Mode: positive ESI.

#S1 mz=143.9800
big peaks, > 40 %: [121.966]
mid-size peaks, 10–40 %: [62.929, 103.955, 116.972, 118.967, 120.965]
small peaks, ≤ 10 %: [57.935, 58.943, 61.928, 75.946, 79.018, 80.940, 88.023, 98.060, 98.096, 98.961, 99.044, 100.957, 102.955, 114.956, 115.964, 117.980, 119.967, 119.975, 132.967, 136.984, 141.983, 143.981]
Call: Likely inorganic or metal-containing ion. Retention 360 s.

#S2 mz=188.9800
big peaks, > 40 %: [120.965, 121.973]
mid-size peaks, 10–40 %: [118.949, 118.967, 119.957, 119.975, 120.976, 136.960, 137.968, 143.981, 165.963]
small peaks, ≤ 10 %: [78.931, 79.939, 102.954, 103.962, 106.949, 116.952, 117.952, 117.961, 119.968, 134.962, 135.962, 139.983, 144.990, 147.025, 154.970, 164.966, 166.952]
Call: Likely inorganic or metal-containing ion. Retention 362 s.

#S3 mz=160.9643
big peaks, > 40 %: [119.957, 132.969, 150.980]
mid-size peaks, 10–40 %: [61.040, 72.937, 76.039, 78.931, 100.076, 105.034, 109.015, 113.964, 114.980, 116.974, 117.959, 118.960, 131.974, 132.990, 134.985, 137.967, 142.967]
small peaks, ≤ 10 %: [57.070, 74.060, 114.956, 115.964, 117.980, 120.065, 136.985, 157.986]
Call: Likely inorganic or metal-containing ion. Retention 357 s.

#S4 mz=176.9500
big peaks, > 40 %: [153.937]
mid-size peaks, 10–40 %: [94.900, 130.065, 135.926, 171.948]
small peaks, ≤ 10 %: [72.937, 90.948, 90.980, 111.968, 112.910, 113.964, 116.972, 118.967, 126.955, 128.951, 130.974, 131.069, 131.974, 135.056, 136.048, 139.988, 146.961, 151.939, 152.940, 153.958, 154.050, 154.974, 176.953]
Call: Likely inorganic or metal-containing ion. This scan alone may not settle the call. Retention 365 s.

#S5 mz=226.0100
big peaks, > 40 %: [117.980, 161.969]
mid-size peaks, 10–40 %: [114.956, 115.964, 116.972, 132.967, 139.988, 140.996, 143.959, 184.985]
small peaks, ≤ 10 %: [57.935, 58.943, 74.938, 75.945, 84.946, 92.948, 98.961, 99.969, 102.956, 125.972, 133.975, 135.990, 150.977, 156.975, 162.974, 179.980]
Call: Likely inorganic or metal-containing ion. Retention 358 s.

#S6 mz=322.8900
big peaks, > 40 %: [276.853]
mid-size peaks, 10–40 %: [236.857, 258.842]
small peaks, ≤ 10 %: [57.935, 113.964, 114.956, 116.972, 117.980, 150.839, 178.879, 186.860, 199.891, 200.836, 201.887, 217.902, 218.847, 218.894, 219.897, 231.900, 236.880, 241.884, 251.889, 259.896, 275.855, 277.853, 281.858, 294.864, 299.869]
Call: Likely inorganic or metal-containing ion. Retention 362 s.

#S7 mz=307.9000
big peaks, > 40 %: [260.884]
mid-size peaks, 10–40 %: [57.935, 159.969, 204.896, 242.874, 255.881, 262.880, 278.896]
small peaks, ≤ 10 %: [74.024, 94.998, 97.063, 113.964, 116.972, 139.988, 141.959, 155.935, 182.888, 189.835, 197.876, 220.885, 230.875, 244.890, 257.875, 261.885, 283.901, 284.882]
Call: Likely inorganic or metal-containing ion. Retention 362 s.

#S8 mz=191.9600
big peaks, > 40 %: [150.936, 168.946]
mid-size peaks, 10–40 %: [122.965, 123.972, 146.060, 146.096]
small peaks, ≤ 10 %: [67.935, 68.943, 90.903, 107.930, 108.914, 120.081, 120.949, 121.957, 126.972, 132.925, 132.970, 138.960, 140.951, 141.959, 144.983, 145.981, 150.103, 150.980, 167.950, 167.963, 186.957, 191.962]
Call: Likely inorganic or metal-containing ion. Retention 358 s.

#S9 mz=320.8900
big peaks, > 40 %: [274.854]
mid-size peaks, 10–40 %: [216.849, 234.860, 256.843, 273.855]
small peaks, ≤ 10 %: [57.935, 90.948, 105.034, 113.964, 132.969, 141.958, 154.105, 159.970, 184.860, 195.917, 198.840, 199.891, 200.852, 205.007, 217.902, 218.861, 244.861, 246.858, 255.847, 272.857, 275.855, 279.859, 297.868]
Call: Likely inorganic or metal-containing ion. Retention 364 s.

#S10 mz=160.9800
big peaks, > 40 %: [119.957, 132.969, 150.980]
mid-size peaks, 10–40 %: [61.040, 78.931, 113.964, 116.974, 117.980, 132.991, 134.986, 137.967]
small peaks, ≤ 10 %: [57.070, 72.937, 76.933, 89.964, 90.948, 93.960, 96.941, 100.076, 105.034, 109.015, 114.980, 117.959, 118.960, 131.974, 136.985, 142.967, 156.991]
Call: Likely inorganic or metal-containing ion. Retention 359 s.

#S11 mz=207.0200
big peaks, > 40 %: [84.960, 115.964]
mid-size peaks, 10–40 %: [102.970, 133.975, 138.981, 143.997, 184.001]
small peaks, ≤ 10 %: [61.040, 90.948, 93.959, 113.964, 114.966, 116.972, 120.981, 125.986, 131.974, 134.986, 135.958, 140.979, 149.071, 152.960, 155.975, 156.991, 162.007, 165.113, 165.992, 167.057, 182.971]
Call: Likely inorganic or metal-containing ion. Retention 368 s.

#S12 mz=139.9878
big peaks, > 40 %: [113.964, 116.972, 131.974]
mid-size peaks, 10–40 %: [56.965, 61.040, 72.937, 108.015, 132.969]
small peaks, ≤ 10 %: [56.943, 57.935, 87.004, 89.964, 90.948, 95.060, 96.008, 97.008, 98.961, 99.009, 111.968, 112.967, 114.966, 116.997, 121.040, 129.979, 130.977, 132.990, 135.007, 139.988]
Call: Likely inorganic or metal-containing ion. This scan alone may not settle the call. Retention 367 s.

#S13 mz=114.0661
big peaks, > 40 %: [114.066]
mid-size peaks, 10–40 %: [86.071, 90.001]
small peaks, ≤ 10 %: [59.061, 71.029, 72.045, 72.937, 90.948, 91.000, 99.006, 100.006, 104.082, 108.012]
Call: Best ion formula, uncertain: C4H8N3O+. May be an in-source fragment. Retention 358 s.

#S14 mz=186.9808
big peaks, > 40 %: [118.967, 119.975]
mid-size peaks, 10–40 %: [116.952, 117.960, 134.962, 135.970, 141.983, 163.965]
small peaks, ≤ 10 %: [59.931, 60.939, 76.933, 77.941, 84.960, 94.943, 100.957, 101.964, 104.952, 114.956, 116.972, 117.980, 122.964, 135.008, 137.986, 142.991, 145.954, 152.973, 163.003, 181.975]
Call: Likely inorganic or metal-containing ion. Retention 364 s.

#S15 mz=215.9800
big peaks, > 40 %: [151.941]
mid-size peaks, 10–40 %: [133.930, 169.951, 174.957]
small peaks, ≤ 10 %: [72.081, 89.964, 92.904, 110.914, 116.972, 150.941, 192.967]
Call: Likely inorganic or metal-containing ion. Retention 358 s.

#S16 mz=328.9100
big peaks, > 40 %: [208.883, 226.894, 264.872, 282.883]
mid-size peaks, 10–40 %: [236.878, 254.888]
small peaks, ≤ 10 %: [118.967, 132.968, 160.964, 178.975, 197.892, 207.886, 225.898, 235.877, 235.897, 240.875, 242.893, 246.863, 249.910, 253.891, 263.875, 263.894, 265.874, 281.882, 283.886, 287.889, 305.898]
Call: Likely inorganic or metal-containing ion. Retention 364 s.

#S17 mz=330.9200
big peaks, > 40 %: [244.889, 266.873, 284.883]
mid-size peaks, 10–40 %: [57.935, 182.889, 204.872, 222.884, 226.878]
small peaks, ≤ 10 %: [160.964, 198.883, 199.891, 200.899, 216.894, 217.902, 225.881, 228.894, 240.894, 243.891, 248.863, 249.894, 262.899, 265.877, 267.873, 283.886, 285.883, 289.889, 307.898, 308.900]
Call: Likely inorganic or metal-containing ion. Retention 362 s.

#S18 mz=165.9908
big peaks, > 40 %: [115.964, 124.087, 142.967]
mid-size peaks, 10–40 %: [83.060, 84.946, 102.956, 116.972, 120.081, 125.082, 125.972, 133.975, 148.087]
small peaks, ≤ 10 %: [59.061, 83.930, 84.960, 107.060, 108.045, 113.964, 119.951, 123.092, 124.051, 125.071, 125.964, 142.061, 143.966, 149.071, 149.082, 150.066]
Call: No confident match or formula. Retention 358 s.

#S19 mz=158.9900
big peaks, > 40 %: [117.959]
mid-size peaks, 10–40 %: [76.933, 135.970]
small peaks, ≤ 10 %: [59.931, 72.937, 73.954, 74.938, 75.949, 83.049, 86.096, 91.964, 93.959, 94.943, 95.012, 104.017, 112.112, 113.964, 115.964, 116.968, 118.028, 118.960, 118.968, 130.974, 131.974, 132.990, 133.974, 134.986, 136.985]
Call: Likely inorganic or metal-containing ion. Retention 359 s.

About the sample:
Mass spectrometer: Q Exactive
Study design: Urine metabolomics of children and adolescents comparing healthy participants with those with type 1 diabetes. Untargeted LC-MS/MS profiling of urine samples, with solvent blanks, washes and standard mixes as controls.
Method: C18 RP-UHPLC positive mode, Q Exactive
Run type: blank
Project: SEED Grants - - Urine
Keywords: GNPS, Urine, SEED Grants, Metabolomics
